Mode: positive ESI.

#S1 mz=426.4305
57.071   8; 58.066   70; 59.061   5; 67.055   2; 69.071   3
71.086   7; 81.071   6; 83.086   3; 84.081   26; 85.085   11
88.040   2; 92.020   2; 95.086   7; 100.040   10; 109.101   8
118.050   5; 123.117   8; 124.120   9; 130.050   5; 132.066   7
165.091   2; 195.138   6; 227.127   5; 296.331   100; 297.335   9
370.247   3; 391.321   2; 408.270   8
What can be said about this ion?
Best ion formula, uncertain: C27H56NO2+. Elutes at 328 s.

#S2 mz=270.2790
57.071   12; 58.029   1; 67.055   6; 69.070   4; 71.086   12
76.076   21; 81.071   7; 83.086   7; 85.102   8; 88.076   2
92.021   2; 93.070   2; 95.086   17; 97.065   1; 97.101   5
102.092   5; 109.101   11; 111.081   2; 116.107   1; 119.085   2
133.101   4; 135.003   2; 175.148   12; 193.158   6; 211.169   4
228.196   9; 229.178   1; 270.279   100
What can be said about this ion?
Ion formula C17H36NO+; adduct and structure open. A better scan would help confirm this. Estimated probability 0.96. Elutes at 328 s.
Peaks:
  57.071 C4H9+
  58.029 C2H4NO+
  67.055 C5H7+
  69.070 C5H9+
  71.086 C5H11+
  76.076 C3H10NO+
  81.071 C6H9+
  83.086 C6H11+
  85.102 C6H13+
  88.076 C4H10NO+
  93.070 C7H9+
  95.086 C7H11+
  97.065 C6H9O+
  97.101 C7H13+
  102.092 C5H12NO+
  109.101 C8H13+
  111.081 C7H11O+
  116.107 C6H14NO+
  270.279 C17H36NO+ (precursor)

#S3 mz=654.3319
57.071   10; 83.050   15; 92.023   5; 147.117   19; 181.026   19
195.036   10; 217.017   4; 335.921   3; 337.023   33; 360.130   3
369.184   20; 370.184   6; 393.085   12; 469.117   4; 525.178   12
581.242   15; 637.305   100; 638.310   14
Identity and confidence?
Best ion formula, uncertain: C33H54NO8P2+. Elutes at 329 s.

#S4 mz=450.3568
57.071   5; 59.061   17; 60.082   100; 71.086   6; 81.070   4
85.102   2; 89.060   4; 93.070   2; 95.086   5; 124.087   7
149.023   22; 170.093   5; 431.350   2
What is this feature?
Best ion formula, uncertain: C27H48NO4+. A better scan would help confirm this. Estimated probability 0.63. Elutes at 327 s.
Peaks:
  57.071 C4H9+
  71.086 C5H11+
  95.086 C7H11+
  149.023 C8H5O3+

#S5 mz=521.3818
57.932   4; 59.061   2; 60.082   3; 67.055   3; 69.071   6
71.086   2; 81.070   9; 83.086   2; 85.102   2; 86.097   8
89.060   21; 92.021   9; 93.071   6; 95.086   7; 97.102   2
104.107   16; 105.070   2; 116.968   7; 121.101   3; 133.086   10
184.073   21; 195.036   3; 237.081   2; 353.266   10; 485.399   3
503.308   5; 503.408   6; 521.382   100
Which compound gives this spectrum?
Small ions: 133.086 C6H13O3+, 121.101 C9H13+, 105.070 C8H9+, 104.107 C5H14NO+, 97.102 C7H13+, 95.086 C7H11+, 93.071 C7H9+, 89.060 C4H9O2+, 86.097 C5H12N+, 83.086 C6H11+, 81.070 C6H9+, 71.086 C5H11+, 69.071 C5H9+, 67.055 C5H7+, 59.061 C2H7N2+. Often a marker: 133.086 (polyethylene glycol unit), 104.107 (choline), 89.060 (polyethylene glycol unit); isomers are possible. Elutes at 318 s.

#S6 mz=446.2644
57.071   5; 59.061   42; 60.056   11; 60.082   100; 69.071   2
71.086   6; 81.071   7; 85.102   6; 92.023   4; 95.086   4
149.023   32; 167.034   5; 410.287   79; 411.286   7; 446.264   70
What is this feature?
Small ions: 85.102 C6H13+, 81.071 C6H9+, 71.086 C5H11+. Elutes at 326 s.

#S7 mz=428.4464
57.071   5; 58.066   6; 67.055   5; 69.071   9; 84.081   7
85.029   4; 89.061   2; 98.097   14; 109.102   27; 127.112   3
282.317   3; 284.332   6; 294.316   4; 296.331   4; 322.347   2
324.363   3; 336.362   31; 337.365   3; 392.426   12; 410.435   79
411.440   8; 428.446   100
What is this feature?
Ion C27H58NO2+, likely [M+H]+ of C27H57NO2; structure open. Elutes at 318 s.

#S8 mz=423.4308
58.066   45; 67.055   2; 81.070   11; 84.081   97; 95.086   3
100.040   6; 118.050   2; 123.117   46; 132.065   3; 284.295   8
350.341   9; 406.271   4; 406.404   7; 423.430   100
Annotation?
[M+H]+ of C27H54N2O; probably N-(2,2,6,6-tetramethylpiperidin-4-yl)octadecanamide, CCCCCCCCCCCCCCCCCC(=O)NC1CC(C)(C)NC(C)(C)C1 or a near isomer. Estimated probability 0.78. Elutes at 326 s.
Peaks:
  58.066 C3H8N+
  81.070 C6H9+
  84.081 C5H10N+
  123.117 C9H15+
  406.404 C27H52NO+ (loss of NH3)
  423.430 C27H55N2O+ (precursor)
Structure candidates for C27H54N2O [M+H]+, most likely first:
  N-(2,2,6,6-tetramethylpiperidin-4-yl)octadecanamide, CCCCCCCCCCCCCCCCCC(=O)NC1CC(C)(C)NC(C)(C)C1: 78%
  none of these: 22%

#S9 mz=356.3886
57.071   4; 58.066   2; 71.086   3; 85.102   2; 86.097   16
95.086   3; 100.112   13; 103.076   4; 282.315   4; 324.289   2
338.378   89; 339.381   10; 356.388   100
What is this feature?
Ion C23H50NO+, likely [M+H]+ of C23H49NO; structure open. Elutes at 321 s.

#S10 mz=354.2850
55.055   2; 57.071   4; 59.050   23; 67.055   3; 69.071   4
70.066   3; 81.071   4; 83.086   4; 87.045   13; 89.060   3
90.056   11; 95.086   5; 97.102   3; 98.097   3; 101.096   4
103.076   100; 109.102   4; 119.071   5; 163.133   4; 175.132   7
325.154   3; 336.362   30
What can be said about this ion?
Ion C17H40NO6+, likely [M+NH4]+ of C17H36O6; structure open. Class: Organooxygen compounds. Estimated probability 0.84. Elutes at 325 s.
Peaks:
  57.071 C4H9+
  59.050 C3H7O+
  81.071 C6H9+
  83.086 C6H11+
  87.045 C4H7O2+
  95.086 C7H11+
  103.076 C5H11O2+
  119.071 C5H11O3+
Structure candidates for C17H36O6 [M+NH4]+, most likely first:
  CCCCOCCOCCOCOCCOCCOCCCC: 48%
  CC(C)COCCOCCOCOCCOCCOCC(C)C: 5%
  none of these: 47%

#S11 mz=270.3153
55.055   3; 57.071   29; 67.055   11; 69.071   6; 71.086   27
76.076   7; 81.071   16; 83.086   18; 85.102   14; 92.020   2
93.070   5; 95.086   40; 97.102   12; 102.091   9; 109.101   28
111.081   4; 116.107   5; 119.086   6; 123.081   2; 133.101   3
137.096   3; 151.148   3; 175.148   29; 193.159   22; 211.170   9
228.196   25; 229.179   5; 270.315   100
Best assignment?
Ion formula C18H40N+; adduct and structure open. Elutes at 325 s.

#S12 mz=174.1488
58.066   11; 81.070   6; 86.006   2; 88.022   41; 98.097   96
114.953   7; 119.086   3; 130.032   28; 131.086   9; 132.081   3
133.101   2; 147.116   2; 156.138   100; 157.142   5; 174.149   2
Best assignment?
Ion formula C9H20NO2+; adduct and structure open. Estimated probability 1.00. Elutes at 321 s.
Peaks:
  58.066 C3H8N+
  81.070 C6H9+ (loss of C3H11NO2)
  98.097 C6H12N+ (loss of C3H8O2)
  156.138 C9H18NO+ (loss of H2O)
  174.149 C9H20NO2+ (precursor)
Structure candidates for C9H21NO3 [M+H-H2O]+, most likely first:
  Triisopropanolamine, CC(O)CN(CC(C)O)CC(C)O: 30%
  none of these: 70%

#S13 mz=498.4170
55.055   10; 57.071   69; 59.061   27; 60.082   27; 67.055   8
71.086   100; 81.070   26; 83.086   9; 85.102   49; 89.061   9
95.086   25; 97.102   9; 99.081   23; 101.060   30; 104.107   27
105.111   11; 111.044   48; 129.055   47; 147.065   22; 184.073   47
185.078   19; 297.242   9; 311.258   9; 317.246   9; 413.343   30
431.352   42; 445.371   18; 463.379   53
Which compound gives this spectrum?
Small ions: 129.055 C6H9O3+, 111.044 C6H7O2+, 104.107 C5H14NO+, 101.060 C5H9O2+, 99.081 C6H11O+, 97.102 C7H13+, 95.086 C7H11+, 85.102 C6H13+, 83.086 C6H11+, 81.070 C6H9+, 71.086 C5H11+. Often a marker: 104.107 (choline); isomers are possible. Elutes at 319 s.

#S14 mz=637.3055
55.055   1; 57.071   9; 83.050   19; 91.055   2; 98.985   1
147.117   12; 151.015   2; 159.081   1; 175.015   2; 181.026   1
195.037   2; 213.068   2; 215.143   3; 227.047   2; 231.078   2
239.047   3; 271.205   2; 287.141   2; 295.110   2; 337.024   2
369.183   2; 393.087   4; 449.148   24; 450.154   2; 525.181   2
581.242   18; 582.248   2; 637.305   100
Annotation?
Ion C33H51O8P2+, likely [M+H]+ of C33H50O8P2; structure open. Estimated probability 0.76. Elutes at 322 s.
Peaks:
  55.055 C4H7+
  57.071 C4H9+
  83.050 C5H7O+
  91.055 C7H7+
  98.985 H4O4P+
  147.117 C11H15+
  151.015 C4H8O4P+
  159.081 C11H11O+
  175.015 C6H8O4P+
  181.026 C5H10O5P+
  213.068 C10H14O3P+
  227.047 C10H12O4P+
  231.078 C10H16O4P+
  239.047 C11H12O4P+
  287.141 C14H24O4P+
  295.110 C15H20O4P+
  337.024 C11H15O8P2+
  369.183 C19H30O5P+
  393.087 C15H23O8P2+
  525.181 C25H35O8P2+
  637.305 C33H51O8P2+ (precursor)
Structure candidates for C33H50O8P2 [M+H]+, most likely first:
  CC(C)(C)c1ccc(OP2(=O)OCC3(CO2)COP(=O)(Oc2ccc(C(C)(C)C)cc2C(C)(C)C)OC3)c(C(C)(C)C)c1: 43%
  none of these: 57%

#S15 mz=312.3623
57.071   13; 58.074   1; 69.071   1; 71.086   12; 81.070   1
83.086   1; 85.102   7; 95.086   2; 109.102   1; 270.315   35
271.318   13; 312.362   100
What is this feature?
Ion formula C21H46N+; adduct and structure open. Elutes at 320 s.

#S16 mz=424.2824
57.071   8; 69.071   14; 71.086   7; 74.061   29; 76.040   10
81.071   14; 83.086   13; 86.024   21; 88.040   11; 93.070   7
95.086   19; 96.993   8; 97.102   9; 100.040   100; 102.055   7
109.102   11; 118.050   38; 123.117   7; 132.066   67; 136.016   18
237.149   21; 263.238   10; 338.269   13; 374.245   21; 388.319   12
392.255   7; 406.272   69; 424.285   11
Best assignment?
Formula candidates: C20H43NO6P+ 0.88. If right, neutral C20H42NO6P, [M+H]+. If C20H43NO6P+: main product ions: 406.272 C20H41NO5P+, 338.269 C20H36NO3+, 263.238 C18H31O+, 136.016 C3H7NO3P+, 132.066 C5H10NO3+, 123.117 C9H15+, 118.050 C4H8NO3+, 109.102 C8H13+, 102.055 C4H8NO2+, 100.040 C4H6NO2+, 97.102 C7H13+, 96.993 C4HO3+, 95.086 C7H11+, 93.070 C7H9+, 88.040 C3H6NO2+, 86.024 C3H4NO2+, 83.086 C6H11+, 81.071 C6H9+, 76.040 C2H6NO2+, 74.061 C3H8NO+, 71.086 C5H11+, 69.071 C5H9+, 57.071 C4H9+. Elutes at 322 s.

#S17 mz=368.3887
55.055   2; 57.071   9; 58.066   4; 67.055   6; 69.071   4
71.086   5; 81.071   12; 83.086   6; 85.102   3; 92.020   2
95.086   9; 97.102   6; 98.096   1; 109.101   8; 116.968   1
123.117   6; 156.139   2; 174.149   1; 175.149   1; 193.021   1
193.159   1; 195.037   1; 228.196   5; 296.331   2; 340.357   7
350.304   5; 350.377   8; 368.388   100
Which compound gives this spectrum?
Ion C24H50NO+, likely [M+H]+ of C24H49NO; structure open. Estimated probability 0.76. Elutes at 324 s.
Peaks:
  55.055 C4H7+
  57.071 C4H9+
  58.066 C3H8N+
  67.055 C5H7+
  69.071 C5H9+
  71.086 C5H11+
  81.071 C6H9+
  83.086 C6H11+
  85.102 C6H13+
  95.086 C7H11+
  97.102 C7H13+
  98.096 C6H12N+
  109.101 C8H13+
  123.117 C9H15+
  156.139 C9H18NO+
  368.388 C24H50NO+ (precursor)

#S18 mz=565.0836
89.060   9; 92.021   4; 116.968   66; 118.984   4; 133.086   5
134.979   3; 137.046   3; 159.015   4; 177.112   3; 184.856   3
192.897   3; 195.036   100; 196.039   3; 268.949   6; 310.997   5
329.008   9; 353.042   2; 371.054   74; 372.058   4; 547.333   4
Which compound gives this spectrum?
Small ions: 133.086 C6H13O3+, 89.060 C4H9O2+. Elutes at 323 s.

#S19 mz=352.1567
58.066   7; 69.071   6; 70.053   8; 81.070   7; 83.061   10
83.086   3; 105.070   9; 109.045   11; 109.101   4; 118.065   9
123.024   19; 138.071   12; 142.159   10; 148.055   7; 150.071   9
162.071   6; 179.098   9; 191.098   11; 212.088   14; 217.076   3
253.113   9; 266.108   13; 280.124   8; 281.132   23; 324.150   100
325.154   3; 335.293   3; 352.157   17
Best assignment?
Small ions: 142.159 C9H20N+, 118.065 C8H8N+, 105.070 C8H9+, 83.061 C4H7N2+, 81.070 C6H9+, 69.071 C5H9+, 58.066 C3H8N+. Elutes at 322 s.

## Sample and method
Sample origin: Homo sapiens
Instrument: Q-Exactive MS
Study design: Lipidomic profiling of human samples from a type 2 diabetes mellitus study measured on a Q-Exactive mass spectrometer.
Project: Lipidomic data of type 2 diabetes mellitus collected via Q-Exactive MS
Tags: metabolomics
